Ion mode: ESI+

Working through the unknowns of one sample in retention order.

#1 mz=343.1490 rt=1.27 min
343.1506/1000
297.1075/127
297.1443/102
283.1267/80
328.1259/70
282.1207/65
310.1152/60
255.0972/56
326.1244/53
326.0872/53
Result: No formula scored well. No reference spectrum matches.

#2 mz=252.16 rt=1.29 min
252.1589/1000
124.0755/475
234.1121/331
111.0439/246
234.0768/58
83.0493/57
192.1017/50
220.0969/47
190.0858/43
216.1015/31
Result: Fragments with one fitting formula: 124.0755 C7H10NO+, 111.0439 C6H7O2+, 83.0493 C5H7O+. No formula scored well. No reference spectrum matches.

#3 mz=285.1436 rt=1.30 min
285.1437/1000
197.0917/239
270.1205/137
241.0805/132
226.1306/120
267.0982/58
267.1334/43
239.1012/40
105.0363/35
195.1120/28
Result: No formula scored well. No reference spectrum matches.

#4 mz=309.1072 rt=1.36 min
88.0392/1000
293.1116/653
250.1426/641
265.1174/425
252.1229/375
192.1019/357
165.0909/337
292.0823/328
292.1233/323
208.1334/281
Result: Fragments with one fitting formula: 88.0392 C3H6NO2+. No formula scored well. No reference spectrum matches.

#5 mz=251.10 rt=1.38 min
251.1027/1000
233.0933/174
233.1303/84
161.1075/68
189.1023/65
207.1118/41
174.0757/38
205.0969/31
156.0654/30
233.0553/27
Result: Fragments with one fitting formula: 156.0654 C7H10NO3+. No formula scored well. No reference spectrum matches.

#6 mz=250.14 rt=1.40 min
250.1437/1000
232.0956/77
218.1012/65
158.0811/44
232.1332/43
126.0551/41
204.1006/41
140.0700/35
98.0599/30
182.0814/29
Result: Fragments with one fitting formula: 158.0811 C7H12NO3+, 126.0551 C6H8NO2+, 98.0599 C5H8NO+. No formula scored well. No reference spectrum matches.

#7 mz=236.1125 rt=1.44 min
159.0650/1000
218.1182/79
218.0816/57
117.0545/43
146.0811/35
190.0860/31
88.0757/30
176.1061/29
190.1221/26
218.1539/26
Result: Fragments with one fitting formula: 159.0650 C7H11O4+. No formula scored well. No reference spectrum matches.

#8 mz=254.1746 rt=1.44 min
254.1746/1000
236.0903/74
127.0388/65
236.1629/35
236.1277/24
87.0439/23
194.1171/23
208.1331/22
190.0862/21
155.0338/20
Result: Fragments with one fitting formula: 127.0388 C6H7O3+, 87.0439 C4H7O2+. No formula scored well. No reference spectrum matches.

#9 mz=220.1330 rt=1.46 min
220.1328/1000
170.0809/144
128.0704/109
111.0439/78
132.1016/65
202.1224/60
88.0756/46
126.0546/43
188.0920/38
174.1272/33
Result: Fragments with one fitting formula: 174.1272 C12H16N+, 128.0704 C6H10NO2+, 126.0546 C6H8NO2+, 111.0439 C6H7O2+, 88.0756 C4H10NO+. No formula scored well. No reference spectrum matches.

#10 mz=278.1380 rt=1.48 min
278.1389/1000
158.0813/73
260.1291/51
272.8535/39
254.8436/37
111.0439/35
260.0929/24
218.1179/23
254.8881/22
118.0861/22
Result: Fragments with one fitting formula: 158.0813 C7H12NO3+, 118.0861 C5H12NO2+, 111.0439 C6H7O2+. No formula scored well. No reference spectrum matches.

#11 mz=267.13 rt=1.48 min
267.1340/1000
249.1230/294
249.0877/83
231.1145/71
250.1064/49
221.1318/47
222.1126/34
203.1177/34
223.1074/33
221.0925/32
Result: Probably not a sample metabolite as such: calcium adduct ion, CaC10H27O3S+.

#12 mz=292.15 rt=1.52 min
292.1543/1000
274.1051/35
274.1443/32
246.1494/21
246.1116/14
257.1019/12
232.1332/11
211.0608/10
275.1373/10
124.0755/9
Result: Fragments with one fitting formula: 124.0755 C7H10NO+. No formula scored well. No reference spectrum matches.

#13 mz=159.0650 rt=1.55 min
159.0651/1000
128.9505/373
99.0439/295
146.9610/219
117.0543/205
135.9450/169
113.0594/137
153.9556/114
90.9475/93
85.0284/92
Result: Fragments with one fitting formula: 117.0543 C5H9O3+, 113.0594 C6H9O2+, 99.0439 C5H7O2+, 85.0284 C4H5O2+. No formula scored well. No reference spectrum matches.

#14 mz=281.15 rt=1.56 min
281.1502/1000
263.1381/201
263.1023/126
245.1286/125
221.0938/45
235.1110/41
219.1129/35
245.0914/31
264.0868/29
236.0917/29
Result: No formula scored well. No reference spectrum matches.

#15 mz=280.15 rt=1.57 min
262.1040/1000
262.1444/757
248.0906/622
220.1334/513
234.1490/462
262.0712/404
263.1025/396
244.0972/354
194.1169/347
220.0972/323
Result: No formula scored well. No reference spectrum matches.

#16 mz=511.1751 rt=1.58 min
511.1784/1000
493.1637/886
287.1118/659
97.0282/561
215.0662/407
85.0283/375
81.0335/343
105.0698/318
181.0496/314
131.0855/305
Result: Fragments with one fitting formula: 131.0855 C10H11+, 105.0698 C8H9+, 97.0282 C5H5O2+, 85.0283 C4H5O2+, 81.0335 C5H5O+. No formula scored well. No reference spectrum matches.

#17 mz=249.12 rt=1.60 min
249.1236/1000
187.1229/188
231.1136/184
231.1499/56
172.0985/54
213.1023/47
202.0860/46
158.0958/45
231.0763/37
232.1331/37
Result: No formula scored well. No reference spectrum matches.

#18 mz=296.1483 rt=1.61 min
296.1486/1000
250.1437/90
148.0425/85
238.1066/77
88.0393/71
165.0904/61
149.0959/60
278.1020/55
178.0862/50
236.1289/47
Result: Fragments with one fitting formula: 149.0959 C10H13O+, 88.0393 C3H6NO2+. No formula scored well. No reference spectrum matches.

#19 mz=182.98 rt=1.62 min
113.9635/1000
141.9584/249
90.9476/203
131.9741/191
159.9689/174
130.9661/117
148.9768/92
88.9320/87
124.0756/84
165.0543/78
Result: Reads as inorganic or metal-containing ion.

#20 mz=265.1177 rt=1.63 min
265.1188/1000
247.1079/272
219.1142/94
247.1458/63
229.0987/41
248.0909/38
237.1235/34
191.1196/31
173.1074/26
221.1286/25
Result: Fragments with one fitting formula: 173.1074 C11H13N2+. No formula scored well. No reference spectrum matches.

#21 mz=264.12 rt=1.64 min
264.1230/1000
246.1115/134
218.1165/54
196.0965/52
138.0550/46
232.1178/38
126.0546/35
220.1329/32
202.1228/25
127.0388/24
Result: Fragments with one fitting formula: 138.0550 C7H8NO2+, 127.0388 C6H7O3+, 126.0546 C6H8NO2+. No formula scored well. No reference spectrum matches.

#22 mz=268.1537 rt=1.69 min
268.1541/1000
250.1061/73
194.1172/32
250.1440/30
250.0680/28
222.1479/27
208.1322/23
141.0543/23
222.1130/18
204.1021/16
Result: Fragments with one fitting formula: 141.0543 C7H9O3+. No formula scored well. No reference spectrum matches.

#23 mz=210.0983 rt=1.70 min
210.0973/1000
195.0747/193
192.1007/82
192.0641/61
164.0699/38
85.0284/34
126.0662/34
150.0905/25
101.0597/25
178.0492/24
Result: Fragments with one fitting formula: 126.0662 C5H8N3O+, 101.0597 C5H9O2+. No formula scored well. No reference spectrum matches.

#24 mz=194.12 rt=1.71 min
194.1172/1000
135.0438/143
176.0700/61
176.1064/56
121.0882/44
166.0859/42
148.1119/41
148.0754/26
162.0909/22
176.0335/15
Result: No formula scored well. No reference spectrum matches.

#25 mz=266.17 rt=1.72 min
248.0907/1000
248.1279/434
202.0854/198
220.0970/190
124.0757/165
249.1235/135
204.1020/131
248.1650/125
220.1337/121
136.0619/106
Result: No formula scored well. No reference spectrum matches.

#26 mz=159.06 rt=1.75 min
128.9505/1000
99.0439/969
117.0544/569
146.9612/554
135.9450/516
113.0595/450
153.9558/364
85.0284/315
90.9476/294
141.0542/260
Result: No formula scored well. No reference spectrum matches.

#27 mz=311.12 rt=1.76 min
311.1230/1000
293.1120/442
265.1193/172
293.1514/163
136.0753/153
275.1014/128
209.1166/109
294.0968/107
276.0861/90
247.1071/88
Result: Fragments with one fitting formula: 136.0753 C8H10NO+. Possible markers: 136.0753 (tyrosine immonium). No formula scored well. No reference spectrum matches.

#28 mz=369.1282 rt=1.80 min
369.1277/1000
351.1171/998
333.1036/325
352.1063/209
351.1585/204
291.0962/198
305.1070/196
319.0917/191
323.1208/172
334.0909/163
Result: No formula scored well. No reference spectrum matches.

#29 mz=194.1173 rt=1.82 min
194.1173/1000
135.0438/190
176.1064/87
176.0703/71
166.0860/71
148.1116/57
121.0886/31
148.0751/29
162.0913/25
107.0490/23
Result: Fragments with one fitting formula: 148.1116 C10H14N+, 107.0490 C7H7O+. No formula scored well. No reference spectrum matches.

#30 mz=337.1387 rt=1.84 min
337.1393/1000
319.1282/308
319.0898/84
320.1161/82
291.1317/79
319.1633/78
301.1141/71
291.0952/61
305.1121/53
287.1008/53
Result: No formula scored well. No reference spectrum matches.
